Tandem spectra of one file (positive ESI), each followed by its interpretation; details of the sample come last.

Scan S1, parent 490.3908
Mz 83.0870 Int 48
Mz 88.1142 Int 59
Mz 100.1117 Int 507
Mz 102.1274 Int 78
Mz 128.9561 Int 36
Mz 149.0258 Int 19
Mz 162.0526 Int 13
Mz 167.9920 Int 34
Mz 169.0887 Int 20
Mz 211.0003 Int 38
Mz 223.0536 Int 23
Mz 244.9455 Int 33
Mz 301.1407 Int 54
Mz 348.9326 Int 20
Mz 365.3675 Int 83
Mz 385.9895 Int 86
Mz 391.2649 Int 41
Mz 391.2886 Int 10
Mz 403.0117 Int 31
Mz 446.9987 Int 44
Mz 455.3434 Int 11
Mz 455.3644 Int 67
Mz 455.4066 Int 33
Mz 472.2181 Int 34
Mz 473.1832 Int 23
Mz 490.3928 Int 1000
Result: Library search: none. Tentative formulas, best first: C30H52NO4+ 0.15. Small ions: 102.1274 C6H16N+, 100.1117 C6H14N+. tR 11.7 min.

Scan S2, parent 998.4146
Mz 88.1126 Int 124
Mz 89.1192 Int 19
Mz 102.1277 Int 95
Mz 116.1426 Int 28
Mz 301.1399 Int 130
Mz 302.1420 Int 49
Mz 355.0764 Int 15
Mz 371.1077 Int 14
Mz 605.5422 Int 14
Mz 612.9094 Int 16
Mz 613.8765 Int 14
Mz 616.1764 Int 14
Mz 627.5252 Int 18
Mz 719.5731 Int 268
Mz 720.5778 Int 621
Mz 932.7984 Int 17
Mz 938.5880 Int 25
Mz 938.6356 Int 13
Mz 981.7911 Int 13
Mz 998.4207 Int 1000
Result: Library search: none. No formula scored well. Small ions: 102.1277 C6H16N+, 88.1126 C5H14N+. tR 10.5 min.

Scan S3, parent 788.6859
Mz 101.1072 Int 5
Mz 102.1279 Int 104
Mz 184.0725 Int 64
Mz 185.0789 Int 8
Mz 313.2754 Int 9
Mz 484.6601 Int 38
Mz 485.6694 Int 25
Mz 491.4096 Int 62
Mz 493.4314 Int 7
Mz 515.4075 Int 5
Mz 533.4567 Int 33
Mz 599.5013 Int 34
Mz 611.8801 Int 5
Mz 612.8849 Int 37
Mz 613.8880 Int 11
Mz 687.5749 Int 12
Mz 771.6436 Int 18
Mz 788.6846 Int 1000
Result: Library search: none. No formula scored well. Small ions: 102.1279 C6H16N+, 101.1072 C5H13N2+. tR 9.4 min.

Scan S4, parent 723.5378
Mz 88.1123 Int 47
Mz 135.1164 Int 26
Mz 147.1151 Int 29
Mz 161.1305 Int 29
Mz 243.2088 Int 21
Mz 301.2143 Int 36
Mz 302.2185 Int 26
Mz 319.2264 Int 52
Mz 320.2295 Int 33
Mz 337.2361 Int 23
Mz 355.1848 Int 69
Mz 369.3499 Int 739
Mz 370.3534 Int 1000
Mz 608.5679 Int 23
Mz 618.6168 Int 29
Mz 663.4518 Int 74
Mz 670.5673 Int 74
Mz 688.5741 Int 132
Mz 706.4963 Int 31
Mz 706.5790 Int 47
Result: Ion formula probably C47H72NaO4+. This ion alone may not settle the call. Estimated probability 0.50. tR 8.7 min.
Fragment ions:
  355.1848 C20H28NaO4+

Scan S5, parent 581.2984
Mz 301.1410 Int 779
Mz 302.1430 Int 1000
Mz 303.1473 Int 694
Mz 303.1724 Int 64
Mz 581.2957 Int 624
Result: Ion formula probably C32H44NaO8+. The selected precursor is its M+2 isotope peak. tR 11.3 min.

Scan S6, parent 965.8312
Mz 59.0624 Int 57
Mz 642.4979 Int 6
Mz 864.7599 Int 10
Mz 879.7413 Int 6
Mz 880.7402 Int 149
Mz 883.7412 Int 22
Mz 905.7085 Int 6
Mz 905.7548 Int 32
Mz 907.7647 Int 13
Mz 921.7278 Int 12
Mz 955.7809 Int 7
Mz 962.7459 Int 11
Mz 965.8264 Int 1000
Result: Ion formula probably C61H109N2O6+. This ion alone may not settle the call. Estimated probability 0.88. tR 10.5 min.
Fragment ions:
  864.7599 C60H98NO2+ (CH11NO4 lost)
  879.7413 C57H99O6+ (C4H10N2 lost)
  880.7402 C56H98NO6+ (C5H11N lost)
  905.7548 C59H101O6+ (C2H8N2 lost)
  965.8264 C61H109N2O6+ precursor

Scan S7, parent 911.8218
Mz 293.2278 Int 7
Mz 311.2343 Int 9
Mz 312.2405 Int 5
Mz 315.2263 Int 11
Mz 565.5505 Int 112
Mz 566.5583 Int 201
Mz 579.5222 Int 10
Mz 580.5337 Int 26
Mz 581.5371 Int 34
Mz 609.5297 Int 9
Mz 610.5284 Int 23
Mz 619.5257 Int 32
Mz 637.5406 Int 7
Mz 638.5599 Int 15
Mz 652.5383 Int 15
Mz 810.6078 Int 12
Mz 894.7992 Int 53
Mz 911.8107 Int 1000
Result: Ion formula probably C59H108NO5+. tR 11.0 min.

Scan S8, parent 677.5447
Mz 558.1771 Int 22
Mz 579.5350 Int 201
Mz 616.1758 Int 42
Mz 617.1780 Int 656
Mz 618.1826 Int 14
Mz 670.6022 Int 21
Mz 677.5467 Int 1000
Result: Ion formula probably C43H74NaO4+. This ion alone may not settle the call. tR 8.5 min.

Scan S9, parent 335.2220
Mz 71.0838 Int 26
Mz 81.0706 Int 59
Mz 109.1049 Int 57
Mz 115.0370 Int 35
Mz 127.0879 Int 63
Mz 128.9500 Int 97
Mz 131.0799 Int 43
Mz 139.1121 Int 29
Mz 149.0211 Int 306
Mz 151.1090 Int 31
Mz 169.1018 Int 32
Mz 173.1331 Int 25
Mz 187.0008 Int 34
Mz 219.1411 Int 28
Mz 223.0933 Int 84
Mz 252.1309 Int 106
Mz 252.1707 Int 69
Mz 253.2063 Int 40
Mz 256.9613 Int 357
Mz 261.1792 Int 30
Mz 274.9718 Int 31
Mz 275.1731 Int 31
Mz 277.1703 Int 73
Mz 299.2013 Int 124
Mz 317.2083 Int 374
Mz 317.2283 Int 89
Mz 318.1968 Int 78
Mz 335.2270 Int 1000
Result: Ion formula probably C20H31O4+. tR 8.9 min.

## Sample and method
Source: Mus musculus
Sample: material: plasma; time: 16 weeks of age; strain: C57BL/6; treatment: high-fat diet plus streptozotocin
Dataset: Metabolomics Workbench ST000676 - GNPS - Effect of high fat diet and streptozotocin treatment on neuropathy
